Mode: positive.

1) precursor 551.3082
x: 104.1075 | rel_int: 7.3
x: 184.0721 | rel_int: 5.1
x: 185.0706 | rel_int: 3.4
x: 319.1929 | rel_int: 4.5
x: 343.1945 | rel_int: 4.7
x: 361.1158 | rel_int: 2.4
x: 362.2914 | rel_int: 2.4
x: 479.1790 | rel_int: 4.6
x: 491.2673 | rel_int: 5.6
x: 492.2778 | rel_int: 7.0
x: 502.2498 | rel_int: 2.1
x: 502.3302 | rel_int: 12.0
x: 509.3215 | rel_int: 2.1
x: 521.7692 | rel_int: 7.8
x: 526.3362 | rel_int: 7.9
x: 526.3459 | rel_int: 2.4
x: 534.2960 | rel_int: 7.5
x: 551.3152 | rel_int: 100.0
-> By mass alone: 104.1075 C5H14NO+. Often a marker: 104.1075 (choline); isomers are possible. Eluted at 1.3 min.

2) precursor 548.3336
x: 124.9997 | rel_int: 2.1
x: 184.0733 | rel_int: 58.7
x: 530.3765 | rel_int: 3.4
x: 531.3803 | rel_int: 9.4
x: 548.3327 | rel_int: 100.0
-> Best ion formula, uncertain: C27H51NO8P+. (p = 0.82). Eluted at 1.4 min.

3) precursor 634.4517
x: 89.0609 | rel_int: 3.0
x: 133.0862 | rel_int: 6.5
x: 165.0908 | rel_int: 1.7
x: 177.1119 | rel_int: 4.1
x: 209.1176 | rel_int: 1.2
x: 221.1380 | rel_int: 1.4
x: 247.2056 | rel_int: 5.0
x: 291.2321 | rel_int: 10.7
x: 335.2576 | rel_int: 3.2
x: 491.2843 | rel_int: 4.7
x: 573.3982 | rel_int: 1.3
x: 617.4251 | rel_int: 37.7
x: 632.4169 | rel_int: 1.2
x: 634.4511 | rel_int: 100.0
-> Tentatively Nonoxynol-9, CCCCCCCCCc1ccc(OCCOCCOCCOCCOCCOCCOCCOCCOCCO)cc1 (C33H60O10, [M+NH4]+). Class: Phenol ethers. (p = 0.64). Eluted at 1.4 min.
Structure candidates for C33H60O10 [M+NH4]+, most likely first: Nonoxynol-9, CCCCCCCCCc1ccc(OCCOCCOCCOCCOCCOCCOCCOCCOCCO)cc1, p=64% | CCC(C)CCC(CC)c1ccc(OCCOCCOCCOCCOCCOCCOCCOCCOCCO)cc1, p=7% | CCC(C)CC(C)(CC)c1ccc(OCCOCCOCCOCCOCCOCCOCCOCCOCCO)cc1, p=6% | CCCCCCC(C)(C)c1ccc(OCCOCCOCCOCCOCCOCCOCCOCCOCCO)cc1, p=4% | other, p=19%

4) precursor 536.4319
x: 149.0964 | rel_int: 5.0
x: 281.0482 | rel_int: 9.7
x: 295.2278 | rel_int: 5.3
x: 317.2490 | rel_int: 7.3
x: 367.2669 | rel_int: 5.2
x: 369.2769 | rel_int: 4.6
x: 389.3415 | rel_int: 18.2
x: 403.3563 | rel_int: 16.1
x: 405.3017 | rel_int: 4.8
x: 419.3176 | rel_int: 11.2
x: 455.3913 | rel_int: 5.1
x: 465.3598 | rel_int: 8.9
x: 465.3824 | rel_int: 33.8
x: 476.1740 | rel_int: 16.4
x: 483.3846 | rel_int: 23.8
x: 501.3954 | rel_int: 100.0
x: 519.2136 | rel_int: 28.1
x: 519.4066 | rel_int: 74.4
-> Best ion formula, uncertain: C32H58NO5+. (p = 0.55). Eluted at 1.5 min.

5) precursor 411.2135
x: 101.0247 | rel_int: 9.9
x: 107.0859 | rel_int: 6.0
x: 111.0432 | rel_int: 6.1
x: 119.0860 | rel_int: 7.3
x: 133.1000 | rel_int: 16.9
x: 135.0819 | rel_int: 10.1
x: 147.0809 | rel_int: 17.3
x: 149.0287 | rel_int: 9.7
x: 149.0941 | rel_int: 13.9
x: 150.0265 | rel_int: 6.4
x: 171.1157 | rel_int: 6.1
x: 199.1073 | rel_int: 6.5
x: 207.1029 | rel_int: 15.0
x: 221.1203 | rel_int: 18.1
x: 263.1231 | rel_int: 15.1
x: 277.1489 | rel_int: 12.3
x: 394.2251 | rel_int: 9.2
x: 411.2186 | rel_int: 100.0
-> By mass alone: 119.0860 C9H11+, 107.0859 C8H11+. Eluted at 1.5 min.

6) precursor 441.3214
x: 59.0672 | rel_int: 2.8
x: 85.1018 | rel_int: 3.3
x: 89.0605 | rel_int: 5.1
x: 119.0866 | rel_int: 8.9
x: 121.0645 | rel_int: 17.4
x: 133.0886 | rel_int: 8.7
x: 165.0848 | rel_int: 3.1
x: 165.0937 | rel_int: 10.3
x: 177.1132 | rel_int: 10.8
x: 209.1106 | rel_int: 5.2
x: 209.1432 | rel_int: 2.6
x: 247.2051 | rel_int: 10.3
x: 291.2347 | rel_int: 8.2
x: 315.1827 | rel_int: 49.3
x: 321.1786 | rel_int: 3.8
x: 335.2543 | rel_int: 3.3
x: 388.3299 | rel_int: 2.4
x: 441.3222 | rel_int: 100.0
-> The ion is C25H45O6+. This scan alone may not settle the call. Eluted at 1.5 min.

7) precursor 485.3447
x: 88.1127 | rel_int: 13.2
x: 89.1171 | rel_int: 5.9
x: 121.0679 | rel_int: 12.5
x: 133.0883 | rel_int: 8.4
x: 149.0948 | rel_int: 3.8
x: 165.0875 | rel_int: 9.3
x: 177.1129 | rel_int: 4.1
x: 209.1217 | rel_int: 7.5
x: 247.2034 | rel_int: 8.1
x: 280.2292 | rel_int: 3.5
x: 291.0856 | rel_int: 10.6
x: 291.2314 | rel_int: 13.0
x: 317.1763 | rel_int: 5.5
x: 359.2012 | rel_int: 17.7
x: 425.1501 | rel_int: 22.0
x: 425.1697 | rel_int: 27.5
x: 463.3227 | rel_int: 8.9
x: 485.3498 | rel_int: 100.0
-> The ion is C27H49O7+. This scan alone may not settle the call. Eluted at 1.5 min.

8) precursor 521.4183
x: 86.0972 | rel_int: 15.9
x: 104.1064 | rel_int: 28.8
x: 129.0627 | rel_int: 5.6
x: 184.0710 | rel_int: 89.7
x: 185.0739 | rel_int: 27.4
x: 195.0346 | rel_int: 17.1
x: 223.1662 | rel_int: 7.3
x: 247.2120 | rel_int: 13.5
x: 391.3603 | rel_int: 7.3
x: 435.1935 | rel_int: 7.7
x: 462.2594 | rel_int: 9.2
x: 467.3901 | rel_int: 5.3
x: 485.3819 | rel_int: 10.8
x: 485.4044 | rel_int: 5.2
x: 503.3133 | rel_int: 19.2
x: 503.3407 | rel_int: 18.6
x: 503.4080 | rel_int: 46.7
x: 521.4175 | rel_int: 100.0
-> Mass differences fit H2O to 503.4080. By mass alone: 104.1064 C5H14NO+, 86.0972 C5H12N+. Often a marker: 104.1064 (choline); isomers are possible. Eluted at 1.5 min.

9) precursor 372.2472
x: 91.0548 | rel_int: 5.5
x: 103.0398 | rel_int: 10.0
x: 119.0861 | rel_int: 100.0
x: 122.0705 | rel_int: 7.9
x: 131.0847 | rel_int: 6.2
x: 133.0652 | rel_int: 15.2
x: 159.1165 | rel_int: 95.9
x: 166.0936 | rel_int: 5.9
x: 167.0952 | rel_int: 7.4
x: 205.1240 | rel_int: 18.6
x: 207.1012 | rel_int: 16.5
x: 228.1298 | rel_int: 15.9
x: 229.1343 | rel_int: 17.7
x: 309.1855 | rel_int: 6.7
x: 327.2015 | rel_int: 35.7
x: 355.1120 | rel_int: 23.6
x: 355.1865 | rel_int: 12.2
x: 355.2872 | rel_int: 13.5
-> By mass alone: 159.1165 C12H15+, 119.0861 C9H11+, 103.0398 C4H7O3+, 91.0548 C7H7+. Eluted at 1.6 min.

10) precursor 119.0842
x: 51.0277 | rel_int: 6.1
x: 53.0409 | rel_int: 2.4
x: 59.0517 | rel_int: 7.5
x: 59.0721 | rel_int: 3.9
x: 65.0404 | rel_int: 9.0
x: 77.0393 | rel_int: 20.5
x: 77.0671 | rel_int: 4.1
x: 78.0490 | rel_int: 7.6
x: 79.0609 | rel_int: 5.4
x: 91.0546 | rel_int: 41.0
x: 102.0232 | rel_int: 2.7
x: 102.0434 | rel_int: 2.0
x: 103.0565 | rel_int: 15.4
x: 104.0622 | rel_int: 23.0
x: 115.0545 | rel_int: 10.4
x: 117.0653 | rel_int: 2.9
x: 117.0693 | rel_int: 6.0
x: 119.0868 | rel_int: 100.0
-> By mass alone: 117.0693 C9H9+, 91.0546 C7H7+, 77.0393 C6H5+. Often a marker: 91.0546 (benzyl or tropylium); isomers are possible. Eluted at 1.6 min.

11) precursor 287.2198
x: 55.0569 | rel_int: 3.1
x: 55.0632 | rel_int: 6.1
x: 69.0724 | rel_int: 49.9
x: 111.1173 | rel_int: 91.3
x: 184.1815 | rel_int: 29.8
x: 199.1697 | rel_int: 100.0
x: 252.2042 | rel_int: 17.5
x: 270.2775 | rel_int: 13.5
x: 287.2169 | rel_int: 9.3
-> [M+H]+ of C16H30O4, probably 2,2,4-Trimethyl-1,3-pentadienol diisobutyrate, CC(C)C(=O)OCC(C)(C)C(OC(=O)C(C)C)C(C)C. Class: Carboxylic acids and derivatives. (p = 0.76). Eluted at 1.7 min.
Structure candidates for C16H30O4 [M+H]+, most likely first: 2,2,4-Trimethyl-1,3-pentadienol diisobutyrate, CC(C)C(=O)OCC(C)(C)C(OC(=O)C(C)C)C(C)C, p=76% | 2,4,4-trimethylpentane-1,3-diyl bis(2-methylpropanoate), CC(C)C(=O)OCC(C)C(OC(=O)C(C)C)C(C)(C)C, p=6% | (3-butanoyloxy-2,2,4-trimethylpentyl) butanoate, CCCC(=O)OCC(C)(C)C(OC(=O)CCC)C(C)C, p=4% | other, p=14%

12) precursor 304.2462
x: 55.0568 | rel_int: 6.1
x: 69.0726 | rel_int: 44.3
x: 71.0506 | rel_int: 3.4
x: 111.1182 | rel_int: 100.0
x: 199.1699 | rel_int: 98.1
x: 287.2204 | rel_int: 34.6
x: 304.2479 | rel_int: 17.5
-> Best ion formula, uncertain: C16H34NO4+. This ion alone may not settle the call. Eluted at 1.7 min.

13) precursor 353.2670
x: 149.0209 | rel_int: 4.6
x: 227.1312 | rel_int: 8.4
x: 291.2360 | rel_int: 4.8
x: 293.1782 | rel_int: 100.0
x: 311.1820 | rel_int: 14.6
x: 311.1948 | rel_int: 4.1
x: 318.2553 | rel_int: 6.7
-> Best ion formula, uncertain: C21H37O4+. This ion alone may not settle the call. Some main peaks are unassigned, so the spectrum may be mixed. Eluted at 1.7 min.

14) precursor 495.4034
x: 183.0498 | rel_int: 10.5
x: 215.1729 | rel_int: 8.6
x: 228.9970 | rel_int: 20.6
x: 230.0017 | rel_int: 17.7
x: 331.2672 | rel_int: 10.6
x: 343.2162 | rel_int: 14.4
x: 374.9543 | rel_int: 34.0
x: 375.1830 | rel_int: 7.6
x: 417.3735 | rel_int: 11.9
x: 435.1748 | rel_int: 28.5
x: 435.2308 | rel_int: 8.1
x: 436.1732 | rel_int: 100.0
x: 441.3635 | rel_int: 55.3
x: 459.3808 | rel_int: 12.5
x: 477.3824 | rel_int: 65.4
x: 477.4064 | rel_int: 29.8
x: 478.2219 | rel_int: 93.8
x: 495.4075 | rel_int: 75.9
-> Best ion formula, uncertain: C30H55O5+. This scan alone may not settle the call. Some main peaks are unassigned, so the spectrum may be mixed. Eluted at 1.8 min.

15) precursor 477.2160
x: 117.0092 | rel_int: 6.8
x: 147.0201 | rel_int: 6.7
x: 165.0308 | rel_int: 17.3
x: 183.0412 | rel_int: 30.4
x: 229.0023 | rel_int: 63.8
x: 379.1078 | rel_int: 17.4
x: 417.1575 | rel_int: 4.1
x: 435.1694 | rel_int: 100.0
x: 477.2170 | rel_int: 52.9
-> Best ion formula, uncertain: C22H39O7P2+. Class: Benzene and substituted derivatives. (p = 0.74). Eluted at 1.8 min.

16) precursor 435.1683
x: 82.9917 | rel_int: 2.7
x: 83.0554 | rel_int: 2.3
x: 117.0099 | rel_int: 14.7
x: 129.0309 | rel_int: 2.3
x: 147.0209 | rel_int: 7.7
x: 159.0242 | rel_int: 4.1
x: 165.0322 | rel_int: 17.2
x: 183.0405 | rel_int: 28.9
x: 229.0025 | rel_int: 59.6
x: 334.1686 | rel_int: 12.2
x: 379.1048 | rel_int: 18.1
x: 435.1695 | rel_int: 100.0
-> Likely formula C19H32O7P2 ([M+H]+, ion C19H33O7P2+). (p = 0.80). Eluted at 1.9 min.
Structure candidates for C19H32O7P2 [M+H]+, most likely first: CC(C)(C)c1ccc(OP2OCC(CO)(COP(O)O)CO2)c(C(C)(C)C)c1 (in silico), p=18% | other, p=82%

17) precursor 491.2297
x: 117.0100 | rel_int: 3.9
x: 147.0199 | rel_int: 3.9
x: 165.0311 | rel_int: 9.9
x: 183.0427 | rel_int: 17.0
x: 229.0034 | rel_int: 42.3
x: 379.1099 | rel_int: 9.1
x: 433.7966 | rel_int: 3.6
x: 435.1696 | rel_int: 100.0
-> Best ion formula, uncertain: C23H41O7P2+. Class: Benzene and substituted derivatives. (p = 0.59). Eluted at 1.9 min.

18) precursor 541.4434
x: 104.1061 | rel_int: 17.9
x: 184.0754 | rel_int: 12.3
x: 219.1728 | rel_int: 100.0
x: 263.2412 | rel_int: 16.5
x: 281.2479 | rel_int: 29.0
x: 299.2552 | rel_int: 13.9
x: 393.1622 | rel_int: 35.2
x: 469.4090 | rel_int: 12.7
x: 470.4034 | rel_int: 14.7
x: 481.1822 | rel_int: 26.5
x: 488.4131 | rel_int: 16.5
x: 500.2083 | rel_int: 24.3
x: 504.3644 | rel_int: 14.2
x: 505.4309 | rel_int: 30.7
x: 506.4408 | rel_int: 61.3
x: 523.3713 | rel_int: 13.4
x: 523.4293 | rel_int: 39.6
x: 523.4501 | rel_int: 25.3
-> Best ion formula, uncertain: C32H61O6+. This ion alone may not settle the call. Eluted at 1.9 min.

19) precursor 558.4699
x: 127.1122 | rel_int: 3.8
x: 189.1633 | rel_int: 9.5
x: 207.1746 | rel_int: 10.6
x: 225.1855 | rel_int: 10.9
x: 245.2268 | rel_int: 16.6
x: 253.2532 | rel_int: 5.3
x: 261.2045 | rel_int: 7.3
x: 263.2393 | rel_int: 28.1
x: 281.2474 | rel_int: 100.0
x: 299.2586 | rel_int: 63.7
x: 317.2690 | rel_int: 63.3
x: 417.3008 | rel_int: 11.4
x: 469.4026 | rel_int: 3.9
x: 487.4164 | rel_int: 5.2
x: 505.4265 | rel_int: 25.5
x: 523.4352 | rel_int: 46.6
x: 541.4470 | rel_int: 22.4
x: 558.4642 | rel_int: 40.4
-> Best ion formula, uncertain: C32H64NO6+. (p = 0.89). Eluted at 1.9 min.

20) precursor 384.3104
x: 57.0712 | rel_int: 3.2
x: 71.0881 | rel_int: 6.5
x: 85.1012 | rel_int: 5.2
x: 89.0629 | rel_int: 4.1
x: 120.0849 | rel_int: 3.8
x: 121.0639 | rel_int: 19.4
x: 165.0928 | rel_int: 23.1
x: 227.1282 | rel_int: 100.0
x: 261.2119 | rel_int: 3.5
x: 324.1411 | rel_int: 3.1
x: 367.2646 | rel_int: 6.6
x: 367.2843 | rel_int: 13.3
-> Ranked ion formulas (unconfirmed): C22H42NO4+ 0.91. Mass differences fit NH3 to 367.2843. By mass alone: 85.1012 C6H13+. Eluted at 2.0 min.

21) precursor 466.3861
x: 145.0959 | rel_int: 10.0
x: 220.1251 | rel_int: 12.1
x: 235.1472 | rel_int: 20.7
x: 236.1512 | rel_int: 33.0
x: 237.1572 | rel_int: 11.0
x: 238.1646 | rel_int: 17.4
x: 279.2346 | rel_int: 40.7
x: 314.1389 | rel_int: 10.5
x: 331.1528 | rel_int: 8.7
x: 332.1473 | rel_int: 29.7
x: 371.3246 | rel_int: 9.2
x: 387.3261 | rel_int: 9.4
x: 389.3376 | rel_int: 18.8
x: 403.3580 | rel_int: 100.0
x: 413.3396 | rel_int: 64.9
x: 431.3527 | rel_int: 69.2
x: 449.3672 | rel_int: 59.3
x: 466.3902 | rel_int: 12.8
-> A weak lead: FA 28:4;O2, C28H48O4, [M+NH4]+. This scan alone may not settle the call. (p = 0.55). Eluted at 2.0 min.

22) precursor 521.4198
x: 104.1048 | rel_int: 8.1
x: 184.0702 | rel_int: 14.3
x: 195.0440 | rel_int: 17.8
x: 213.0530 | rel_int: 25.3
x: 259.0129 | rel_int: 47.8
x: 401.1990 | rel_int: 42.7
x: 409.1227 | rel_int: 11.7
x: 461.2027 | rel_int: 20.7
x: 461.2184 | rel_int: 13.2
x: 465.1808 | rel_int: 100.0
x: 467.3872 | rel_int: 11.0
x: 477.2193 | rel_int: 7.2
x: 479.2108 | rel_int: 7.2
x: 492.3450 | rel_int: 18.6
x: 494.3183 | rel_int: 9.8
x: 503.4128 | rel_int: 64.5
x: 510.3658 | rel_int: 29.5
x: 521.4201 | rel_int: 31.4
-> Best ion formula, uncertain: C32H57O5+. This scan alone may not settle the call. Some main peaks are unassigned, so the spectrum may be mixed. Eluted at 2.0 min.

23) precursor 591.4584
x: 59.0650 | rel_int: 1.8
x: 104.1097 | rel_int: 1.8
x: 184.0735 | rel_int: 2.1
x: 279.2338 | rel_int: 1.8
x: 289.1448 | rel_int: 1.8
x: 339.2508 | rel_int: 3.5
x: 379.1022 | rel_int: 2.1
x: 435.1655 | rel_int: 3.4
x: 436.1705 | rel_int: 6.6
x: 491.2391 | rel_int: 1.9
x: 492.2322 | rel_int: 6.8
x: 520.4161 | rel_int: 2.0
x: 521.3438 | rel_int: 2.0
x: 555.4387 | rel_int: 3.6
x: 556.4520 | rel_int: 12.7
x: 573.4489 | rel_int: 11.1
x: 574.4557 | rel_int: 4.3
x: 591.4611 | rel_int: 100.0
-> Best ion formula, uncertain: C36H63O6+. This scan alone may not settle the call. (p = 0.65). Eluted at 2.0 min.

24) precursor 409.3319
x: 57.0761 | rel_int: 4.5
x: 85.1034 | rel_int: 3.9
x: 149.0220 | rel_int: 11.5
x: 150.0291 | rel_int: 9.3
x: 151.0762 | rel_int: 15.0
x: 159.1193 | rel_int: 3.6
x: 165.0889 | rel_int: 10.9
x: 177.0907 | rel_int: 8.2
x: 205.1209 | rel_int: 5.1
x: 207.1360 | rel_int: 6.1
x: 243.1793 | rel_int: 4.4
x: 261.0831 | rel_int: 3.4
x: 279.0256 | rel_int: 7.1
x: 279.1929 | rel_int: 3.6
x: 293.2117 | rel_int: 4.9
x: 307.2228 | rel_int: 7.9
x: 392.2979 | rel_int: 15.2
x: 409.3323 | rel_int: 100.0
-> Best ion formula, uncertain: C25H45O4+. This scan alone may not settle the call. Eluted at 2.0 min.

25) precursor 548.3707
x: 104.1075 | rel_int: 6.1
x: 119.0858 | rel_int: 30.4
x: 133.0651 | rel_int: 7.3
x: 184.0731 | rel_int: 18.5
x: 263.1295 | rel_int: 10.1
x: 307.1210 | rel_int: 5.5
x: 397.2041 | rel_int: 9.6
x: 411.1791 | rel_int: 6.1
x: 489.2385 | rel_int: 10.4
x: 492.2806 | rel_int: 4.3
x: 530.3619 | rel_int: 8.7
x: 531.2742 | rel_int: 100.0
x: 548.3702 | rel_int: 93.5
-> The ion is C28H55NO7P+. Eluted at 2.1 min.

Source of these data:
Species: Homo sapiens
Time: visit 4
Material: plasma
Clinical group: metabolic syndrome
Project: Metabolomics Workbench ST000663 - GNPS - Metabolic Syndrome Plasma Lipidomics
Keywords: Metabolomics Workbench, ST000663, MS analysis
